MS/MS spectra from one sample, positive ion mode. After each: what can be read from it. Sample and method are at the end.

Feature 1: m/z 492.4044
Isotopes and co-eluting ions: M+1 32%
85.1012[5%] (C6H13+);
102.1277[100%];
492.4044[10%] (precursor)
-> Best ion formula, uncertain: C30H54NO4+. A better scan would help confirm this. RT = 14.9 min Energy setting: 21.

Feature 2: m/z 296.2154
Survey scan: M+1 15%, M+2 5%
125.1072[20%] (C7H13N2+ (C9H17NS lost));
207.1855[43%] (C13H23N2+ (C3H7NS lost));
296.2153[100%] (precursor)
-> Best ion formula, uncertain: C16H30N3S+. RT = 14.9 min Energy setting: 21.

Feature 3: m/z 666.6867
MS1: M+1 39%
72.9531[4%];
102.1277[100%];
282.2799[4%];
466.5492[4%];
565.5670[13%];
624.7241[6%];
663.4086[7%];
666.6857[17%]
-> Candidate ion formulas, none certain: C42H88N3O2+ 0.44. RT = 14.9 min Energy setting: 21.

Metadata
Organism or sample type: Homo sapiens; human cytomegalovirus
Instrument: Thermo Orbitrap Exploris 240
Material: cultured primary fibroblast cells
Treatment: HCMV infection with vehicle (water)
Time: 72 hours post infection
Strain: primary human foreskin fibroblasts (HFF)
Method: positive mode, reversed phase C18
Run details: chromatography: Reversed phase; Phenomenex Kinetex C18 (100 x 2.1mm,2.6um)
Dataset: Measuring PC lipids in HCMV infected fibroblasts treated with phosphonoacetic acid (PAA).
